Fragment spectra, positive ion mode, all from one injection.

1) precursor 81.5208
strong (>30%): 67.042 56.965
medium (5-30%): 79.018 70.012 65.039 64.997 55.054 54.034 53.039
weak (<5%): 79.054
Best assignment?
Unknown. Energy setting: 30.

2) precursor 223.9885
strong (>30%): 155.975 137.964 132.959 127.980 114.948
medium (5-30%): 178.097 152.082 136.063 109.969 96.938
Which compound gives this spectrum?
Likely inorganic or metal-containing ion. Energy setting: 50.

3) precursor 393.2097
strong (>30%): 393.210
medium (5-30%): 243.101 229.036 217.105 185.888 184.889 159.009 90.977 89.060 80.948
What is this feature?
Ion formula C16H34NaO9+; adduct and structure open. Another ion of the same compound would help confirm this. Energy setting: 60.

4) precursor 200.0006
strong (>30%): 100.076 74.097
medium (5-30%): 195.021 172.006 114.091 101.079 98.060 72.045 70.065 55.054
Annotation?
Neutral losses: CO to 172.006. Energy setting: 50.

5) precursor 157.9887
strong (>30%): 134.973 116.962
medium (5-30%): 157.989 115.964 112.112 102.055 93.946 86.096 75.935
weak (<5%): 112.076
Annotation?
Likely inorganic or metal-containing ion. Energy setting: 15.

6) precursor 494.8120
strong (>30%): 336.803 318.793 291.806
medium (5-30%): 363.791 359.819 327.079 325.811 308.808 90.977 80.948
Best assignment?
Likely inorganic or metal-containing ion. Energy setting: 40.

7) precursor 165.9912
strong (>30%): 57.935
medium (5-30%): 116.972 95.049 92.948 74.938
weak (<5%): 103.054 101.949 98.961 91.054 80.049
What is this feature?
Likely inorganic or metal-containing ion. This scan alone may not settle the call. Energy setting: 80.

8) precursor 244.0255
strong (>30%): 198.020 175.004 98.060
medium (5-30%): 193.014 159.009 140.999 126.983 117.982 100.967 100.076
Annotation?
Best ion formula, uncertain: C7H11NNaO5S+. Energy setting: 50.
Annotated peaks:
  m/z 98.060 C5H8NO+
  m/z 100.076 C5H10NO+
  m/z 100.967 CH2NaO2S+
  m/z 126.983 C3H4NaO2S+
  m/z 140.999 C4H6NaO2S+
  m/z 159.009 C4H8NaO3S+
  m/z 175.004 C4H8NaO4S+
  m/z 198.020 C6H9NNaO3S+

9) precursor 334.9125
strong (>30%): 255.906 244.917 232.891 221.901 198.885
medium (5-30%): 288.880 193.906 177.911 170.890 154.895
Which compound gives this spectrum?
Likely inorganic or metal-containing ion. Energy setting: 40.

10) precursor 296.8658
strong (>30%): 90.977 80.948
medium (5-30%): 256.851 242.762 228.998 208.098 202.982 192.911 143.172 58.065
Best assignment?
Likely inorganic or metal-containing ion. Energy setting: 40.

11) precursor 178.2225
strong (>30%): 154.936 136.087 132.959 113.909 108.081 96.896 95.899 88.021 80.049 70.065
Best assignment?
Not annotated. Energy setting: 40.

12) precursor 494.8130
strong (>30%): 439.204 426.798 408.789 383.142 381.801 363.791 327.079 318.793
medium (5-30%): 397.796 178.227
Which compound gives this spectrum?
Likely inorganic or metal-containing ion. This scan alone may not settle the call. Energy setting: 30.

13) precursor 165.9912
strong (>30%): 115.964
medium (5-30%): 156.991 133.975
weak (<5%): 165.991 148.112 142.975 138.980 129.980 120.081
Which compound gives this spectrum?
Likely inorganic or metal-containing ion. Energy setting: 10.

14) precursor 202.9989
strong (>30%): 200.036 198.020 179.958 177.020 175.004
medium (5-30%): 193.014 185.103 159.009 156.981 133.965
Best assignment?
Neutral losses: CO to 175.004, CO2 to 159.009. Energy setting: 15.

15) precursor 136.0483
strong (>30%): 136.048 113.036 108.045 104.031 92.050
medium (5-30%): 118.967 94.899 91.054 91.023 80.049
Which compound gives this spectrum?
Not annotated. Energy setting: 20.

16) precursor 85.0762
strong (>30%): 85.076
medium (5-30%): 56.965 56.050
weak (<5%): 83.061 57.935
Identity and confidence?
Best ion formula, uncertain: C4H9N2+. Energy setting: 60.
Annotated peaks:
  m/z 56.050 C3H6N+
  m/z 85.076 precursor

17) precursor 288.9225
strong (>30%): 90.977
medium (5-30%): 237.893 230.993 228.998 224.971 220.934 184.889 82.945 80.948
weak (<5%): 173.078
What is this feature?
Likely inorganic or metal-containing ion. Energy setting: 25.

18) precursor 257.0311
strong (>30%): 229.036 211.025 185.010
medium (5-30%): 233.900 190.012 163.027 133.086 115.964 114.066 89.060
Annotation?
Neutral losses: CO to 229.036, CH2O2 to 211.025. Ranked ion formulas (unconfirmed): C11H13O3S2+, score 0.56. If right, neutral C11H12O3S2, [M+H]+. If C11H13O3S2+: assigned ions: 229.036 C10H13O2S2+, 211.025 C10H11OS2+, 185.010 C8H9OS2+. Energy setting: 30.

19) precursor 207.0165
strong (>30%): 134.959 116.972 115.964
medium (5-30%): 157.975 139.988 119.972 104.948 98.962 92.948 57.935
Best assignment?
Likely inorganic or metal-containing ion. Energy setting: 50.

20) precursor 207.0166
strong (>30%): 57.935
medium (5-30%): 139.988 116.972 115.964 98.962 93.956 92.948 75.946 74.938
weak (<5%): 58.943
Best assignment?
Likely inorganic or metal-containing ion. Energy setting: 80.

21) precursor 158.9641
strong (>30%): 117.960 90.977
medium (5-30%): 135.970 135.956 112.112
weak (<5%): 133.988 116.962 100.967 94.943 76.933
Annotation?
Likely inorganic or metal-containing ion. Energy setting: 15.

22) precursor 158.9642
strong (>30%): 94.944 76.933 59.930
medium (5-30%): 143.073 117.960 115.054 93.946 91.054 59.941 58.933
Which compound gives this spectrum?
Likely inorganic or metal-containing ion. Energy setting: 60.

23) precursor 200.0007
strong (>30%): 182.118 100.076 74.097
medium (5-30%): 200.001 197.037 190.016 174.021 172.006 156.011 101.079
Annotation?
Neutral losses: CO to 172.006. Energy setting: 20.

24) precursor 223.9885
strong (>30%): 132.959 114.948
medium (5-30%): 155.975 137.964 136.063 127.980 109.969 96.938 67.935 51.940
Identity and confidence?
Likely inorganic or metal-containing ion. Energy setting: 60.

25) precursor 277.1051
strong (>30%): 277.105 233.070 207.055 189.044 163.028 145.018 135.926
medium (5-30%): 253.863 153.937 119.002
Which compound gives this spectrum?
Likely inorganic or metal-containing ion. This scan alone may not settle the call. Energy setting: 30.

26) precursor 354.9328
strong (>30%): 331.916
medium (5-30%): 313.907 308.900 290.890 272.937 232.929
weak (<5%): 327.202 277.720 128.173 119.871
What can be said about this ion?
Likely inorganic or metal-containing ion. Energy setting: 10.

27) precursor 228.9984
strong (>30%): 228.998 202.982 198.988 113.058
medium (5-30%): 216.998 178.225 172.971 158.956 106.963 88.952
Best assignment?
Likely inorganic or metal-containing ion. Energy setting: 30.

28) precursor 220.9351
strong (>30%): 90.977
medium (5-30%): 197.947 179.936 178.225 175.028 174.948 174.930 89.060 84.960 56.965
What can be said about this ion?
Likely inorganic or metal-containing ion. Energy setting: 30.

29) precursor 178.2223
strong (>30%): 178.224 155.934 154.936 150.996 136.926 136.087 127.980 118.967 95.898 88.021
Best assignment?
Not annotated. Energy setting: 30.

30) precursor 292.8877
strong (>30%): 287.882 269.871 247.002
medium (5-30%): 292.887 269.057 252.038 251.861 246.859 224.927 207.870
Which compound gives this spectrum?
Likely inorganic or metal-containing ion. Energy setting: 15.

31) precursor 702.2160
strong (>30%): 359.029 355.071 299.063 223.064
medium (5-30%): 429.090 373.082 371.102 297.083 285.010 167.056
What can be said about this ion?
Likely siloxane background ion. Energy setting: 25.

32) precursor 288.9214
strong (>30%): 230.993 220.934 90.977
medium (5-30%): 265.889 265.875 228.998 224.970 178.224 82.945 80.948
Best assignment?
Likely inorganic or metal-containing ion. Energy setting: 20.

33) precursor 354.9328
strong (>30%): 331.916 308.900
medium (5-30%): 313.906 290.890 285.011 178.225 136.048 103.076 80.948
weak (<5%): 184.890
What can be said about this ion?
Likely inorganic or metal-containing ion. Energy setting: 20.

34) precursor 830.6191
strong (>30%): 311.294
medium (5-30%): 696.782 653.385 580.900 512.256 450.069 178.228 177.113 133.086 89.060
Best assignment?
[M+NH4]+ of C42H84O14; a weak lead is CCCCCCCCCCCCCCCCCC(=O)OCCOCCOCCOCCOCCOCCOCCOCCOCCOCCOCCOCCO or something close to it. Class: Fatty Acyls. This scan alone may not settle the call. Energy setting: 20.
Possible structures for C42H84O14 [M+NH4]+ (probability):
  CCCCCCCCCCCCCCCCCC(=O)OCCOCCOCCOCCOCCOCCOCCOCCOCCOCCOCCOCCO: 0.68
  not listed: 0.32
Annotated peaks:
  m/z 89.060 C4H9O2+
  m/z 133.086 C6H13O3+
  m/z 177.113 C8H17O4+
  m/z 311.294 C20H39O2+

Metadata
Study organism: Homo sapiens
Title: Recurrent unidentified spectra of human urine (consensus spectra)
